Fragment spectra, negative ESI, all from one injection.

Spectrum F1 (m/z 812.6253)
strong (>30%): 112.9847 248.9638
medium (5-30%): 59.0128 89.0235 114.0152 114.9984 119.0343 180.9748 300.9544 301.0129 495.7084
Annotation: Tentative composition C46H86NO10-. Some main peaks are unassigned, so the spectrum may be mixed. The spectrum may be mixed. Retention time: 578 s. CE 40.

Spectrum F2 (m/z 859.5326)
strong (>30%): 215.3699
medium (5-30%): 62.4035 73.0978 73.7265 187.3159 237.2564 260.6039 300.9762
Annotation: The ion is C45H80O13P-. This scan alone may not settle the call. Some main peaks are unassigned, so the spectrum may be mixed. Retention time: 581 s. CE 40.

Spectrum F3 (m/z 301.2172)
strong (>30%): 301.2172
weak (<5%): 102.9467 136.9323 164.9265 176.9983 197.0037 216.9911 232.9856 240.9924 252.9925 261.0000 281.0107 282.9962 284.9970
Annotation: Tentative composition C20H29O2-. Retention time: 589 s. CE 40.

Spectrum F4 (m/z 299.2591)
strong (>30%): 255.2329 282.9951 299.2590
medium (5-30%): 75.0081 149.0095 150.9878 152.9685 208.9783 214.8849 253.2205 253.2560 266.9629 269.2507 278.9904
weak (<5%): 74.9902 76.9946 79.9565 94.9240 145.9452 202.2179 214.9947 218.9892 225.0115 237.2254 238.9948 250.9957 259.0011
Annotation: Tentative composition C18H35O3-. The spectrum may be mixed. Retention time: 590 s. CE 40.

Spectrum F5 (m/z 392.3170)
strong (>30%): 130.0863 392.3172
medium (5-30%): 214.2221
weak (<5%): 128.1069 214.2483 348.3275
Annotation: Ranked ion formulas (unconfirmed): C24H42NO3-, score 0.88. The first would be C24H43NO3 as [M-H]-. Retention time: 591 s. CE 40.

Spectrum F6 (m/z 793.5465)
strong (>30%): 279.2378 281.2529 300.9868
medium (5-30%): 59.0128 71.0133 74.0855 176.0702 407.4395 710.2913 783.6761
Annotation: Not annotated. The spectrum may be mixed. Retention time: 592 s. CE 40.

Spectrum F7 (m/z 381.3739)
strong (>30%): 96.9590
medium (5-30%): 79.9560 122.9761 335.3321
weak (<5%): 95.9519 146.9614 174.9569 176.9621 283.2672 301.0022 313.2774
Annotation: Tentative composition C25H49O2-. The spectrum may be mixed. Retention time: 596 s. CE 40.

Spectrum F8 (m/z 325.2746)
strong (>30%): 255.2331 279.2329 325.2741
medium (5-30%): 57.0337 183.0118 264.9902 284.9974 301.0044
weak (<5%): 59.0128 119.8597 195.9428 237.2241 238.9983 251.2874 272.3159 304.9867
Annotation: The ion is C20H37O3-. The spectrum may be mixed. Retention time: 604 s. CE 40.

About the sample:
Organism or sample type: Triticum aestivum
Instrument: Thermo Q Exactive HF-X Orbitrap
Run details: method: negative polarity, C18; material: grain; extract: 80% methanol; strain: Zhengmai 7698; cultivar: ZM7698; chromatography: Reversed phase; Thermo Hypersil GOLD C18 (100 x 2.1mm, 1.9um)
Study: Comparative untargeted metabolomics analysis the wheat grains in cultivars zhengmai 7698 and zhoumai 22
